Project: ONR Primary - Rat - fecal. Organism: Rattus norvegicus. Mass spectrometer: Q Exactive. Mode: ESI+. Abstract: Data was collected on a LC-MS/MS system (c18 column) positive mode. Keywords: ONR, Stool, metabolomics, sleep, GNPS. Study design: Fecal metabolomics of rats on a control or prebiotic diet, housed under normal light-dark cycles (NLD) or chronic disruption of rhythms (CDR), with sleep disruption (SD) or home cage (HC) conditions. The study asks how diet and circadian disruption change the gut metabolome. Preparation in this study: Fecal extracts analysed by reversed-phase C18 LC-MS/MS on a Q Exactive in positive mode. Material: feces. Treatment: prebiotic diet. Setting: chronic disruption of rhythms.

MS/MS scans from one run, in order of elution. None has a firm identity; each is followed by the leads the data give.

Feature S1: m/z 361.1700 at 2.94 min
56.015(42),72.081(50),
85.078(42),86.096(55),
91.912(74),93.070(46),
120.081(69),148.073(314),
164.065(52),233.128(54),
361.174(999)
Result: Low-mass fragments fit 120.081 C8H10N+, 93.070 C7H9+, 86.096 C5H12N+, 72.081 C4H10N+. Possible markers: 120.081 (phenylalanine immonium), 86.096 (leucine or isoleucine immonium).

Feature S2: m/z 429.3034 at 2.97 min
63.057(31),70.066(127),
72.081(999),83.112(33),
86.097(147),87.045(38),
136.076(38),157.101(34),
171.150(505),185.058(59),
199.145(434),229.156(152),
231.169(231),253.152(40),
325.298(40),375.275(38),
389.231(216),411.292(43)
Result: Low-mass fragments fit 171.150 C9H19N2O+, 86.097 C5H12N+, 72.081 C4H10N+, 70.066 C4H8N+.

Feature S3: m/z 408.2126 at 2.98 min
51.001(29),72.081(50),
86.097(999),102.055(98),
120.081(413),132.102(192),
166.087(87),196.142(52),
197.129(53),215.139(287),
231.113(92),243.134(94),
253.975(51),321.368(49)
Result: Tentatively Ile-Glu-Phe, CCC(C)C(N)C(=O)NC(CCC(=O)O)C(=O)NC(Cc1ccccc1)C(=O)O or a related isomer (C20H29N3O6, [M+H]+). (p = 0.52).
Peak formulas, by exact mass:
243.134 = C11H19N2O4+
231.113 = C13H15N2O2+
215.139 = C10H19N2O3+
197.129 = C10H17N2O2+
166.087 = C9H12NO2+
132.102 = C6H14NO2+
120.081 = C8H10N+
102.055 = C4H8NO2+
86.097 = C5H12N+
72.081 = C4H10N+
Possible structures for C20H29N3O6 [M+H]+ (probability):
0.34 Ile-Glu-Phe, CCC(C)C(N)C(=O)NC(CCC(=O)O)C(=O)NC(Cc1ccccc1)C(=O)O
0.09 Leu-Glu-Phe, CC(C)CC(N)C(=O)NC(CCC(=O)O)C(=O)NC(Cc1ccccc1)C(=O)O
0.04 Glu-Ile-Phe, CCC(C)C(NC(=O)C(N)CCC(=O)O)C(=O)NC(Cc1ccccc1)C(=O)O
0.53 other

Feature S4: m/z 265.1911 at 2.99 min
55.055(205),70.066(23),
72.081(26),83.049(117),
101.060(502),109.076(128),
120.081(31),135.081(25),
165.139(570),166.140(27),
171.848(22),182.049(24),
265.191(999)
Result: Tentative composition C15H25N2O2+. (p = 0.63).
Peak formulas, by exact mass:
265.191 = precursor
165.139 = C10H17N2+
135.081 = C9H11O+
120.081 = C8H10N+
109.076 = C6H9N2+
101.060 = C5H9O2+
83.049 = C5H7O+
72.081 = C4H10N+
70.066 = C4H8N+
55.055 = C4H7+

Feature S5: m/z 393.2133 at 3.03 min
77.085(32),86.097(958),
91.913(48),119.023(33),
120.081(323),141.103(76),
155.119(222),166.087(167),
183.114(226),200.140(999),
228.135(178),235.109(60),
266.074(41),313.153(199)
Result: Tentatively Asn-Ile-Phe, CCC(C)C(NC(=O)C(N)CC(N)=O)C(=O)NC(Cc1ccccc1)C(=O)O or a related isomer (C19H28N4O5, [M+H]+). Likely class: Polypeptides. (p = 0.52).
Peak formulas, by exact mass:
235.109 = C12H15N2O3+
228.135 = C10H18N3O3+
200.140 = C9H18N3O2+
183.114 = C9H15N2O2+
166.087 = C9H12NO2+
155.119 = C8H15N2O+
141.103 = C7H13N2O+
120.081 = C8H10N+
86.097 = C5H12N+
Possible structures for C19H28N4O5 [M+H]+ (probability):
0.09 Asn-Ile-Phe, CCC(C)C(NC(=O)C(N)CC(N)=O)C(=O)NC(Cc1ccccc1)C(=O)O
0.08 Asn-Leu-Phe, CC(C)CC(NC(=O)C(N)CC(N)=O)C(=O)NC(Cc1ccccc1)C(=O)O
0.83 other

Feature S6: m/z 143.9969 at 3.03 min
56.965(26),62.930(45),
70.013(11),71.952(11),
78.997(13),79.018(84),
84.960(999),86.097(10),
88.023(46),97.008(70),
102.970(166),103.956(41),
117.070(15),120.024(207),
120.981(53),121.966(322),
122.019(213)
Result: Reads as inorganic or metal-containing ion. This scan alone may not settle the call. (p = 0.78)

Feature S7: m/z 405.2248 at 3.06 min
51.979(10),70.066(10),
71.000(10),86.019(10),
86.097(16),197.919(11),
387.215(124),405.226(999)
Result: Precursor loses H2O to 387.215. Low-mass fragments fit 86.097 C5H12N+, 70.066 C4H8N+.

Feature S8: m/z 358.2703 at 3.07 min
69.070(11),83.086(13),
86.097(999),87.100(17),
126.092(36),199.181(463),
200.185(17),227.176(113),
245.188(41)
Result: C18H36N3O4+; most likely C18H35N3O4 as [M+H]+. No structure assigned. (p = 0.99).
Peak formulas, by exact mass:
227.176 = C12H23N2O2+
199.181 = C11H23N2O+
86.097 = C5H12N+
Possible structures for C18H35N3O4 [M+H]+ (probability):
0.15 Leu-leu-leu, CC(C)CC(N)C(=O)NC(CC(C)C)C(=O)NC(CC(C)C)C(=O)O
0.04 Ile-Ile-Ile, CCC(C)C(N)C(=O)NC(C(=O)NC(C(=O)O)C(C)CC)C(C)CC
0.81 other

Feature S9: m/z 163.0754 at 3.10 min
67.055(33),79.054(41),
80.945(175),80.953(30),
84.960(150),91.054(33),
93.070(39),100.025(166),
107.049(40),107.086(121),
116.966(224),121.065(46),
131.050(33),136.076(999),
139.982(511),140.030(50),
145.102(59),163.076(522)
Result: Tentative composition C10H11O2+. Some main peaks are unassigned, so the spectrum may be mixed.

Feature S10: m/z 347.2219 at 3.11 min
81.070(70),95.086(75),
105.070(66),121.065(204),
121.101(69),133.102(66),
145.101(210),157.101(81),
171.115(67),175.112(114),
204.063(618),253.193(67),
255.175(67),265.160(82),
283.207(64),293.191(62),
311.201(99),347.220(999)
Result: Tentative composition C21H31O4+. (p = 0.87).
Peak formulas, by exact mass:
347.220 = precursor
311.201 = C21H27O2+ loss of 2 H2O
293.191 = C21H25O+ loss of 3 H2O
283.207 = C20H27O+ loss of CH2O2 + H2O
265.160 = C19H21O+ loss of C2H10O3
255.175 = C18H23O+ loss of C3H8O3
175.112 = C12H15O+
157.101 = C12H13+
145.101 = C11H13+
133.102 = C10H13+
121.101 = C9H13+
121.065 = C8H9O+
105.070 = C8H9+
95.086 = C7H11+
81.070 = C6H9+
Possible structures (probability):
0.26 Tetrahydrocortisone, CC12CCC(O)CC1CCC1C2C(=O)CC2(C)C1CCC2(O)C(=O)CO as [M+H-H2O]+
0.08 Corticosterone, CC12CCC(=O)C=C1CCC1C2C(O)CC2(C)C(C(=O)CO)CCC12 as [M+H]+
0.07 CC(=O)C12OC1CC1C3CCC4CC(O)CCC4(C)C3C(=O)CC12C as [M+H]+
0.06 CC12CC(O)C3C(CCC4CC(=O)CCC43C)C1CC=C2C(=O)CO as [M+H]+
0.53 other

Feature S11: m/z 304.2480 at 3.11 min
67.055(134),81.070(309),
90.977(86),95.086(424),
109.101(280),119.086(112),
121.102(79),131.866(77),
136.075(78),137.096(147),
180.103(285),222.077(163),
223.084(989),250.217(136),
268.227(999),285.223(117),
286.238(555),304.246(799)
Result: Precursor loses H2O to 286.238, 2 H2O to 268.227, 3 H2O to 250.217. Low-mass fragments fit 95.086 C7H11+, 81.070 C6H9+, 67.055 C5H7+.

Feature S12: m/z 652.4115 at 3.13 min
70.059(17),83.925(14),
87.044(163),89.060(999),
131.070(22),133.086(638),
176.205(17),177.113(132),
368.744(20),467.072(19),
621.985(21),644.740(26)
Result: [M+NH4]+ of C28H58O15, probably HO-PEG14-OH, OCCOCCOCCOCCOCCOCCOCCOCCOCCOCCOCCOCCOCCOCCO. (p = 0.86).
Peak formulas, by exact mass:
177.113 = C8H17O4+
133.086 = C6H13O3+
89.060 = C4H9O2+
87.044 = C4H7O2+
Possible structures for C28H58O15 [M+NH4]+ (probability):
0.86 HO-PEG14-OH, OCCOCCOCCOCCOCCOCCOCCOCCOCCOCCOCCOCCOCCOCCO
0.14 other

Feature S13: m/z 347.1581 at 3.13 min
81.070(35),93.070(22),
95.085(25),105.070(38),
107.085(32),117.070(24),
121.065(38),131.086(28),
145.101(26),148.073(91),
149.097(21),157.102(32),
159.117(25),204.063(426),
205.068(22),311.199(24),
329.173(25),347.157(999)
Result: Tentative composition C16H24N2NaO5+. This scan alone may not settle the call. (p = 0.72).
Peak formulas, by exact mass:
347.157 = precursor
204.063 = C9H11NNaO3+
159.117 = C12H15+
157.102 = C12H13+
149.097 = C10H13O+
148.073 = C7H11NNaO+
145.101 = C11H13+
131.086 = C10H11+
121.065 = C8H9O+
117.070 = C9H9+
107.085 = C8H11+
105.070 = C8H9+
95.085 = C7H11+
93.070 = C7H9+
81.070 = C6H9+

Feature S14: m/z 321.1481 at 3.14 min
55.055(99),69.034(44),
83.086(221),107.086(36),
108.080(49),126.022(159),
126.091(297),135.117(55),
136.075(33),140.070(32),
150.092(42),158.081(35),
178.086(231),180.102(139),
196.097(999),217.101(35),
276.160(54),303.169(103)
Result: Low-mass fragments fit 135.117 C10H15+, 126.091 C7H12NO+, 83.086 C6H11+, 55.055 C4H7+. Tentative formulas, best first: C13H25N2O5S+ (91% of fragment height).

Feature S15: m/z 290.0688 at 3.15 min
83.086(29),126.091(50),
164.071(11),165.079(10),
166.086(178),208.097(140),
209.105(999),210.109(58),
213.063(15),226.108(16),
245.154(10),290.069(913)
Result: Tentative formulas, best first: C11H16NO6S+ (88% of fragment height). Top candidate: [M+H]+ of C11H15NO6S. Assuming C11H16NO6S+: peaks explained: 208.097 C11H14NO3+, 166.086 C9H12NO2+, 126.091 C7H12NO+.

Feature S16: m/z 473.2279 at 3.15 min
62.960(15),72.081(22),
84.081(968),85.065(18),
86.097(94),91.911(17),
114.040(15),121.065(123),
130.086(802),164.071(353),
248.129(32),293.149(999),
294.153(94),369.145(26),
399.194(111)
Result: Low-mass fragments fit 130.086 C6H12NO2+, 121.065 C8H9O+, 86.097 C5H12N+, 84.081 C5H10N+. Possible markers: 84.081 (lysine or pipecolate immonium).

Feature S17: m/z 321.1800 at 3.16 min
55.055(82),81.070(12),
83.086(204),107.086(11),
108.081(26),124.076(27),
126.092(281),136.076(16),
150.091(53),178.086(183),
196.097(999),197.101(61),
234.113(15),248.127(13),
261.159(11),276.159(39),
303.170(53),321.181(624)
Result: Tentative composition C17H25N2O4+. (p = 0.81).
Peak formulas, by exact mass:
321.181 = precursor
303.170 = C17H23N2O3+ loss of H2O
196.097 = C10H14NO3+
178.086 = C10H12NO2+
150.091 = C9H12NO+
126.092 = C7H12NO+
83.086 = C6H11+
55.055 = C4H7+

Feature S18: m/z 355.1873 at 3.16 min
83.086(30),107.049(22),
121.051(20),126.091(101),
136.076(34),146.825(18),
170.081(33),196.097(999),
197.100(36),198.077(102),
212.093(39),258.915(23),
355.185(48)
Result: Low-mass fragments fit 126.091 C7H12NO+. Tentative formulas, best first: C17H27N2O6+ (80% of fragment height).

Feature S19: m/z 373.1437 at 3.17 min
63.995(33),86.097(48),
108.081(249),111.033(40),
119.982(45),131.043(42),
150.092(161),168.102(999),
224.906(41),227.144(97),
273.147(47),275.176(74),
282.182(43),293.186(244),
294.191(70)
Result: Low-mass fragments fit 150.092 C9H12NO+, 108.081 C7H10N+.

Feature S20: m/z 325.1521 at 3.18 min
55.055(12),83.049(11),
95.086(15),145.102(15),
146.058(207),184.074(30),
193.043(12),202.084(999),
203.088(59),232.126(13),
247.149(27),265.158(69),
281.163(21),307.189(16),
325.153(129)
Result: C17H22N2NaO3+; most likely C17H22N2O3 as [M+Na]+. No structure assigned. (p = 0.72).
Peak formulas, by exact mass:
325.153 = precursor
202.084 = C10H13NNaO2+
146.058 = C7H9NNaO+

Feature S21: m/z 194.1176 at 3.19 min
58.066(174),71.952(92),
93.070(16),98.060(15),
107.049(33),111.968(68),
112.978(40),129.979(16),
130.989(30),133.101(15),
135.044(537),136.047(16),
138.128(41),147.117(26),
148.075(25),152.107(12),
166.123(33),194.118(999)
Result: C11H16NO2+; most likely C11H16NO2 as [M]+. No structure assigned. (p = 0.78).
Peak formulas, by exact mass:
194.118 = precursor
166.123 = C10H16NO+ loss of CO
148.075 = C9H10NO+ loss of C2H6O
138.128 = C9H16N+ loss of C2O2
135.044 = C8H7O2+ loss of C3H9N
107.049 = C7H7O+ loss of C4H9NO
58.066 = C3H8N+
Possible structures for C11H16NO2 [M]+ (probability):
0.48 (4-carboxyphenyl)methyl-trimethylazanium, C[N+](C)(C)Cc1ccc(C(=O)O)cc1
0.03 (3-carboxyphenyl)methyl-trimethylazanium, C[N+](C)(C)Cc1cccc(C(=O)O)c1
0.49 other

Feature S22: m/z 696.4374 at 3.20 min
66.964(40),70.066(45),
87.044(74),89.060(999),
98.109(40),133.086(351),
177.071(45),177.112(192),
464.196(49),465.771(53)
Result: [M+NH4]+ of C30H62O16, probably HO-PEG15-OH, OCCOCCOCCOCCOCCOCCOCCOCCOCCOCCOCCOCCOCCOCCOCCO. (p = 0.87).
Peak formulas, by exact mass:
177.112 = C8H17O4+
177.071 = C14H9+
133.086 = C6H13O3+
89.060 = C4H9O2+
87.044 = C4H7O2+
Possible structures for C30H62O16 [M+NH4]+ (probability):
0.87 HO-PEG15-OH, OCCOCCOCCOCCOCCOCCOCCOCCOCCOCCOCCOCCOCCOCCOCCO
0.13 other

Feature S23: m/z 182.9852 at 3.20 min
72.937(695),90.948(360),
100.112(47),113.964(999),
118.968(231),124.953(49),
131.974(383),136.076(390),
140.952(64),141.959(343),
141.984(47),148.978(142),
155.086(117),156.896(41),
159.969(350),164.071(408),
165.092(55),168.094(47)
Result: Likely iron adduct ion: FeC5H7N2O2+. This scan alone may not settle the call. (p = 0.92)

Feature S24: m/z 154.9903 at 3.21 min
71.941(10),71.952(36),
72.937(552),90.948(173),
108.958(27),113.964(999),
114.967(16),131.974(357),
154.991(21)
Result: Reads as inorganic or metal-containing ion. (p = 0.80)

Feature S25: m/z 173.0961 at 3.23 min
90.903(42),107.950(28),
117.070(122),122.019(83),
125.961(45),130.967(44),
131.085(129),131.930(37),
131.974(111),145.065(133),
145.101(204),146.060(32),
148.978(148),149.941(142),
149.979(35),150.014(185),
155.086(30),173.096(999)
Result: Composition C12H13O+; not identified further. This scan alone may not settle the call.
